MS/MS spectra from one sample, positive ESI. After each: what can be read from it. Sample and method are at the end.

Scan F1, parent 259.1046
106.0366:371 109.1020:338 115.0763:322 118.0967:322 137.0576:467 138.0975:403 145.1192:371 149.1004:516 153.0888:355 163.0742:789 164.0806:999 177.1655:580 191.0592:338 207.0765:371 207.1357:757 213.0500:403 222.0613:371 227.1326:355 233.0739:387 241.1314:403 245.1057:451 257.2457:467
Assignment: Best ion formula, uncertain: C12H16N2NaO3+. Another ion of the same compound would help confirm this. Retention 4.2 min.

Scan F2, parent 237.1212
93.0639:62[C2H9N2O2+] 95.0868:73[C7H11+] 96.9982:65 105.0340:426[C7H5O+] 107.0869:65 109.0996:68[C8H13+] 115.0745:163[C6H11O2+] 116.0809:84 123.0082:60 123.0479:62 125.0979:119 135.1208:71 151.0319:60 163.0751:999[C10H11O2+ (loss of C2H6N2O)] 165.0939:62 177.0904:62[C11H13O2+ (loss of CH4N2O)] 187.0326:65 210.0685:128 222.1512:68 227.0569:73 227.1326:71 229.0664:65
Assignment: Best ion formula, uncertain: C12H17N2O3+. A better scan would help confirm this. (p = 0.74). Retention 4.2 min.

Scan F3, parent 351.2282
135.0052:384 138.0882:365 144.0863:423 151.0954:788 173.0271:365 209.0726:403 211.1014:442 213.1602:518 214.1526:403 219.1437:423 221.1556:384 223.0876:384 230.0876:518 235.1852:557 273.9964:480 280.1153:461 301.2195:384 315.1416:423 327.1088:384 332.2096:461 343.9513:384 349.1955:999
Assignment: Best ion formula, uncertain: C22H32NaO2+. Another ion of the same compound would help confirm this. Retention 4.4 min.

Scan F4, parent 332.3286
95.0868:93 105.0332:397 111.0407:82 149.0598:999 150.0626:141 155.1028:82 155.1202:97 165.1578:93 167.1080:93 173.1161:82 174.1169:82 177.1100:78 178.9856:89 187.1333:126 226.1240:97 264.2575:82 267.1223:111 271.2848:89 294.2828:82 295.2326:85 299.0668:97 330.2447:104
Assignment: Best ion formula, uncertain: C23H42N+. A better scan would help confirm this. Much of the strong signal is not assigned to this ion. Retention 4.9 min.

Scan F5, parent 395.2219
101.0580:61[C5H9O2+] 102.0639:47 105.0335:268[C7H5O+] 106.0375:70 115.0486:42 123.0446:77[C7H7O2+] 132.0897:47 167.1003:40 174.0120:42 176.1772:46 177.0909:999[C11H13O2+] 178.0936:252 179.0969:44 195.1206:74 201.1107:193[C10H17O4+] 202.1134:72 273.1700:138 278.1192:47 353.1831:46 377.1969:154 378.1909:98 387.2324:47
Assignment: Best ion formula, uncertain: C25H31O4+. A better scan would help confirm this. (p = 0.67). Retention 5.2 min.

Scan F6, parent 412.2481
105.0332:259[C7H5O+] 111.0473:104 119.0853:174[C9H11+] 147.1116:49 163.0998:51 174.0750:51[C7H12NO4+] 177.0910:999[C11H13O2+] 178.0959:106 186.1013:51 195.0992:129[C11H15O3+] 201.1124:148[C10H17O4+] 202.1134:76 273.1677:238 274.1703:104 319.2353:51 320.0066:57 329.6564:59 356.0586:51 371.2158:55[C23H31O4+ (loss of C2H3N)] 377.1943:104 378.1952:108 395.1721:51
Assignment: Best ion formula, uncertain: C25H34NO4+. (p = 0.53). Retention 5.3 min.

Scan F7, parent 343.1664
99.0771:54 105.0334:704[C7H5O+] 106.0376:58 135.0443:56[C8H7O2+] 135.9866:54 136.1257:58 144.0864:54 149.0568:123 163.0135:58 163.0763:999[C10H11O2+] 164.0782:304 170.1572:60 181.1494:54 195.0678:58 240.2340:96 273.1843:54 277.0956:56[C17H13N2O2+ (loss of C2H10O2)] 277.2578:60 307.1458:56[C19H19N2O2+ (loss of 2 H2O)] 310.2829:58 332.1917:54 334.1877:56
Assignment: Best ion formula, uncertain: C19H23N2O4+. (p = 0.54). Retention 5.4 min.

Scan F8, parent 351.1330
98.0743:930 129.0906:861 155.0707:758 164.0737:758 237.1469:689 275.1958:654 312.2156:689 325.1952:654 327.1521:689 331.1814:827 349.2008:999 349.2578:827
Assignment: Best ion formula, uncertain: C18H20N2NaO4+. Another ion of the same compound would help confirm this. Retention 5.7 min.

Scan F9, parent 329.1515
91.0528:90[C7H7+] 105.0337:315[C7H5O+] 119.0484:301[C8H7O+] 120.0491:58 122.1058:58 144.0077:46 149.0592:999[C9H9O2+] 150.0632:58 153.0889:49[C9H13O2+] 155.1078:46 163.0749:310[C10H11O2+] 165.1002:49[C9H13N2O+] 209.1187:56 233.1955:60 252.1216:49[C13H18NO4+ (loss of C5H3N)] 265.0176:51 269.2061:53 273.2171:51 295.2211:88 296.2884:51 327.0587:53 327.2564:60
Assignment: Best ion formula, uncertain: C18H21N2O4+. A better scan would help confirm this. (p = 0.71). Retention 5.7 min.

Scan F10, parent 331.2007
105.0327:363[C7H5O+] 106.0357:48 133.1013:48[C10H13+] 136.0118:56 144.0981:46 149.0603:999[C9H9O2+] 149.1342:43 150.0651:115 151.0683:48 165.0988:52[C7H14N2NaO+] 180.0935:46 193.0511:63 198.0527:46 226.0698:46 235.2001:43 239.2453:67 273.2166:52 289.1561:74 291.1170:48 293.2021:46 311.0602:46 329.1396:63
Assignment: Best ion formula, uncertain: C17H28N2NaO3+. Another ion of the same compound would help confirm this. (p = 0.64). Retention 5.8 min.

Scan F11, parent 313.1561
91.0151:73 91.0540:300[C7H7+] 95.0885:67 105.0337:226[C7H5O+] 121.0269:125[C7H5O2+] 125.1295:73 141.0923:79 143.1092:82 148.8147:70 149.0232:470[C8H5O3+] 149.0596:999[C9H9O2+] 150.0244:86 151.0325:79 151.1101:70[C10H15O+] 155.1396:70 193.1531:67 230.9927:73 245.2296:232 250.0196:73 263.2393:101 279.2255:116 293.2040:67
Assignment: Best ion formula, uncertain: C18H21N2O3+. (p = 0.54). Retention 6.2 min.

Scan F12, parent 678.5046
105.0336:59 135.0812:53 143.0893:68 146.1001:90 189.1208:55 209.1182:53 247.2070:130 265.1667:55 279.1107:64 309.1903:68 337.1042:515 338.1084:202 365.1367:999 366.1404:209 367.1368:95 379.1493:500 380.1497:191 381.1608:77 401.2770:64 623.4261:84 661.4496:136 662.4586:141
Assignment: Best ion formula, uncertain: C36H73NO8P+. A better scan would help confirm this. Retention 6.4 min.

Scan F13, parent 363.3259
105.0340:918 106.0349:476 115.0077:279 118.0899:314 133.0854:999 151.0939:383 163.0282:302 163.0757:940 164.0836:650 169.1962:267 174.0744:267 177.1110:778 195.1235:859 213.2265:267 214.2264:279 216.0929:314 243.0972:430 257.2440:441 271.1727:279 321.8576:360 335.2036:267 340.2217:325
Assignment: Best ion formula, uncertain: C22H44NaO2+. Another ion of the same compound would help confirm this. Much of the strong signal is not assigned to this ion. Retention 6.7 min.

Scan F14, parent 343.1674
105.0329:489[C7H5O+] 105.0682:49[C8H9+] 106.0367:43 119.0838:43[C9H11+] 121.1019:100[C9H13+] 125.1340:45 127.1078:47 132.1041:89 163.0753:999[C10H11O2+] 164.0790:195 180.0561:45 185.0296:45 201.1602:51 209.1326:45[C16H17+] 230.0661:49 230.1535:47[C15H20NO+] 249.2595:45 279.2669:45 297.1267:57 309.6870:49 327.0758:47 339.1702:71
Assignment: Best ion formula, uncertain: C19H23N2O4+. A better scan would help confirm this. (p = 0.74). Retention 7.0 min.

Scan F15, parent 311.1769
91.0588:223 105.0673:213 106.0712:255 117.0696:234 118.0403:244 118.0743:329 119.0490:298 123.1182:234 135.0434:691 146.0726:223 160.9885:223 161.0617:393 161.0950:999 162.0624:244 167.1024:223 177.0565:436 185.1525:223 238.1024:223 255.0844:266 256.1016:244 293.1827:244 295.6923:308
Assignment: Best ion formula, uncertain: C19H23N2O2+. Retention 7.2 min.

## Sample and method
Organism or sample type: Homo sapiens
Acquired on: maXis
Sample metadata: material: skin swab
Data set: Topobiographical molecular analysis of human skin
